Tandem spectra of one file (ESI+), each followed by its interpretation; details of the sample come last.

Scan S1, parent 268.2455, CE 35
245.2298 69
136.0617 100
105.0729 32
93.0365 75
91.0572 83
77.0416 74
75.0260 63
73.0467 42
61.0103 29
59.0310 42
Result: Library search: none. No confident formula. RT = 493 s

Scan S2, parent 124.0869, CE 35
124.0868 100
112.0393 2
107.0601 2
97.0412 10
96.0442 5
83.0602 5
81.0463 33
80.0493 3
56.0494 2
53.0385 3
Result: Ion C6H10N3+, likely [M+H]+ of C6H9N3; structure open. RT = 490 s

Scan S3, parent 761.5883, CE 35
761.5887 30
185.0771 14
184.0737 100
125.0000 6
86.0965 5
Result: Likely the lipid PC 34:1 (C42H82NO8P, [M+H]+). The selected precursor is its M+1 isotope peak. Estimated probability 0.87. RT = 497 s

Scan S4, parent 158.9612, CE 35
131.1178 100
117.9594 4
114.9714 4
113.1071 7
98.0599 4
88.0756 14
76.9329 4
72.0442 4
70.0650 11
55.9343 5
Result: Likely iron adduct ion: FeC3H5NO3+. A better scan would help confirm this. Estimated probability 0.95. The spectrum may be mixed. RT = 493 s

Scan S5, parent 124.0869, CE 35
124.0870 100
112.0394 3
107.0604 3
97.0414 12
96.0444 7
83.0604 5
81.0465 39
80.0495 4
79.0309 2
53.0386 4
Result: Ion C6H10N3+, likely [M+H]+ of C6H9N3; structure open. RT = 493 s

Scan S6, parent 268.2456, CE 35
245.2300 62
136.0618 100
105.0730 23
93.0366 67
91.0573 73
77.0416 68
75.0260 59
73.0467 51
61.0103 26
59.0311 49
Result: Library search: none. No confident formula. RT = 489 s

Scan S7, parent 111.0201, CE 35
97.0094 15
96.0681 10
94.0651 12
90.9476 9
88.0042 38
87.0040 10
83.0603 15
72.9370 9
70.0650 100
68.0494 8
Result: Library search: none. No confident formula. The spectrum may be mixed. RT = 490 s

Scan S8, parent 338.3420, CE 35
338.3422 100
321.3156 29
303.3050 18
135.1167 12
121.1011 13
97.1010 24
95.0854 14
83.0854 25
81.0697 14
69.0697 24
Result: Ion C22H44NO+, likely [M+H]+ of C22H43NO; structure open. Class: Fatty Acyls. Estimated probability 0.96. RT = 497 s.
Annotated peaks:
- 69.0697: C5H9+
- 81.0697: C6H9+
- 83.0854: C6H11+
- 95.0854: C7H11+
- 97.1010: C7H13+
- 121.1011: C9H13+
- 135.1167: C10H15+
- 303.3050: C22H39+
- 321.3156: C22H41O+
- 338.3422: precursor

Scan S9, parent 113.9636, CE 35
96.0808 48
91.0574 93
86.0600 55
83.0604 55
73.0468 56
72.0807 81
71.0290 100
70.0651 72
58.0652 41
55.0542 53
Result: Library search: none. No confident formula. RT = 495 s

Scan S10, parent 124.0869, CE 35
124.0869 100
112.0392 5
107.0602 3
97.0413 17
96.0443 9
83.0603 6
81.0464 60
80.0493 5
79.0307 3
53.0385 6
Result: Ion C6H10N3+, likely [M+H]+ of C6H9N3; structure open. RT = 497 s

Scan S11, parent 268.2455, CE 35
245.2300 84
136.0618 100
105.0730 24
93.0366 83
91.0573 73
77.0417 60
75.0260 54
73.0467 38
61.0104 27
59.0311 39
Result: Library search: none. No confident formula. RT = 495 s

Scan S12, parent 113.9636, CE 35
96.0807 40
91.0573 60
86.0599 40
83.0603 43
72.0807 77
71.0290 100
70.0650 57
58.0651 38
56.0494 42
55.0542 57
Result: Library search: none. No confident formula. RT = 488 s

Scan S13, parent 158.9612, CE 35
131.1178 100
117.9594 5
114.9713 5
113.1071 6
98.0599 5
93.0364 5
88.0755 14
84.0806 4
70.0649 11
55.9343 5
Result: Likely iron adduct ion: FeC3H5NO3+. A better scan would help confirm this. Estimated probability 0.95. The spectrum may be mixed. RT = 488 s

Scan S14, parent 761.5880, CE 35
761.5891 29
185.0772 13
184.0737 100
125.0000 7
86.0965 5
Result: Likely the lipid PC 34:1 (C42H82NO8P, [M+H]+). The selected precursor is its M+1 isotope peak. Estimated probability 0.87. RT = 490 s

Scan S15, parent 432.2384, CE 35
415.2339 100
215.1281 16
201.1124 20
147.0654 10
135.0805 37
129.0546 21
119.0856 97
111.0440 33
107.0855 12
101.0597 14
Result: Tentative composition C24H34NO6+. Estimated probability 0.63. The spectrum may be mixed. RT = 498 s.
Annotated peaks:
- 101.0597: C5H9O2+
- 107.0855: C8H11+
- 111.0440: C6H7O2+
- 119.0856: C9H11+
- 129.0546: C6H9O3+
- 135.0805: C9H11O+
- 147.0654: C6H11O4+
- 201.1124: C10H17O4+
- 215.1281: C11H19O4+
- 415.2339: C24H33NO5+•

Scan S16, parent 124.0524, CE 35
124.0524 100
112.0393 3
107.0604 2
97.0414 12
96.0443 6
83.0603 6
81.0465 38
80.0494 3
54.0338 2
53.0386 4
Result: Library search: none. Tentative formulas, best first: C3H11NO2P+ 0.14. Mass differences fit HCN to 97.0414, HNCO to 81.0465. Low-mass fragments fit 96.0443 C5H6NO+, 80.0494 C5H6N+, 54.0338 C3H4N+, 53.0386 C4H5+. The spectrum may be mixed. RT = 491 s

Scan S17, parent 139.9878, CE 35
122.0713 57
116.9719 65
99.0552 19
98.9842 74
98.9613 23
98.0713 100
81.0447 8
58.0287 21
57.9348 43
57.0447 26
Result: Reads as inorganic or metal-containing ion. A better scan would help confirm this. Estimated probability 0.78. RT = 490 s

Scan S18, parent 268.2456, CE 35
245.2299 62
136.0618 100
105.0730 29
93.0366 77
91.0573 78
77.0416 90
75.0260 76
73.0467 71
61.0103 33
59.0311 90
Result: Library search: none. No confident formula. RT = 498 s

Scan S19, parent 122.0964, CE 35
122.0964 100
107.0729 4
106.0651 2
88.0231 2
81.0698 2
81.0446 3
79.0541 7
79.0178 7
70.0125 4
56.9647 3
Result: Ion C8H12N+, likely [M+H]+ of C8H11N; structure open. RT = 491 s

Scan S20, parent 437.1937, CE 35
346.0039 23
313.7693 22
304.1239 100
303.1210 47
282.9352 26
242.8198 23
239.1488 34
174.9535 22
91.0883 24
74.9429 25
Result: Ion formula C24H30NaO6+; adduct and structure open. A better scan would help confirm this. Much of the strong signal is not assigned to this ion. RT = 495 s

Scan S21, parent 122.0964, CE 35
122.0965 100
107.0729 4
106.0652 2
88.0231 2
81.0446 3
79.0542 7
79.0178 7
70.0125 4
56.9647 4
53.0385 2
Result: Ion C8H12N+, likely [M+H]+ of C8H11N; structure open. RT = 487 s

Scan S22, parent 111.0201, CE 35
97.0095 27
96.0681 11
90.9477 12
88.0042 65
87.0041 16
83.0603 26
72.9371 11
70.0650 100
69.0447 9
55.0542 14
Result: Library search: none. No confident formula. RT = 495 s

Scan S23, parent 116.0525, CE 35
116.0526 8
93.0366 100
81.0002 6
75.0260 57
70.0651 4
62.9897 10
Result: Likely aluminium adduct ion: AlC3H9N2O+. Estimated probability 0.74. RT = 496 s

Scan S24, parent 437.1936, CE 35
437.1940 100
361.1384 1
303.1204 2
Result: Ion formula C24H30NaO6+; adduct and structure open. A better scan would help confirm this. Estimated probability 0.91. RT = 491 s.
Annotated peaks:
- 303.1204: C15H20NaO5+
- 437.1940: precursor
Structure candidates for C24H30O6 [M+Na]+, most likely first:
- Dimethyldibenzylidene sorbitol, Cc1ccc(C2OC3COC(c4ccc(C)c(C)c4)OC3C(C(O)CO)O2)cc1C (19%)
- CCc1ccc(C2OC3COC(c4ccc(CC)cc4)OC3C(C(O)CO)O2)cc1 (11%)
- none of these (70%)

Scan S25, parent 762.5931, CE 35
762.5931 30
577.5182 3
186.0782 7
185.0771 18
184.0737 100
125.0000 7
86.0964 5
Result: Likely the lipid PC 34:1 (C42H82NO8P, [M+H]+). The selected precursor is its M+2 isotope peak. Estimated probability 0.87. RT = 497 s

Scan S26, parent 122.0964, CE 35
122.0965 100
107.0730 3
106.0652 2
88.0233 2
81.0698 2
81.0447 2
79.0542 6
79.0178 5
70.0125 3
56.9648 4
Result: Ion formula C8H12N+; adduct and structure open. RT = 494 s

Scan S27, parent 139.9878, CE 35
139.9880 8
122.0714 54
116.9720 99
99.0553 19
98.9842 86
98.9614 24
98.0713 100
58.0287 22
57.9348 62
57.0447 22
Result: Reads as inorganic or metal-containing ion. A better scan would help confirm this. Estimated probability 0.78. RT = 495 s

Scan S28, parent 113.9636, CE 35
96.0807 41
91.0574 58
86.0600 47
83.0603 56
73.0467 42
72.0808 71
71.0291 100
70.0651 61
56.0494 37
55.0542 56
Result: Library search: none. No confident formula. RT = 491 s

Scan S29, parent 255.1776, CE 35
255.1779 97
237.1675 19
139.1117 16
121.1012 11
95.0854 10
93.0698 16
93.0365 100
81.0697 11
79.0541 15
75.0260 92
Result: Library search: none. Tentative formulas, best first: C15H27OS+ 0.90. If C15H27OS+: peaks explained: 237.1675 C15H25S+, 139.1117 C9H15O+, 121.1012 C9H13+, 95.0854 C7H11+, 93.0698 C7H9+, 93.0365 C3H9OS+, 81.0697 C6H9+, 79.0541 C6H7+, 75.0260 C3H7S+. Mass differences fit H2O to 237.1675. RT = 496 s

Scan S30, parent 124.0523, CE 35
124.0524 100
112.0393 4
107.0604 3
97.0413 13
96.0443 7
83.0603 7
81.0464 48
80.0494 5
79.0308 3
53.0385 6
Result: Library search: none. Tentative formulas, best first: C3H11NO2P+ 0.26. Mass differences fit HNCO to 81.0464. Low-mass fragments fit 96.0443 C5H6NO+, 80.0494 C5H6N+, 53.0385 C4H5+. The spectrum may be mixed. RT = 494 s

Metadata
Organism or sample type: Homo sapiens
Mass spectrometer: Thermo Orbitrap Fusion Lumos Tribrid
Sample metadata: material: pre-infusion CD19 CAR-T cells; method: reversed-phase positive mode; clinical group: leukemia; sample source: CAR-T cells; outcome: Long term responders
Data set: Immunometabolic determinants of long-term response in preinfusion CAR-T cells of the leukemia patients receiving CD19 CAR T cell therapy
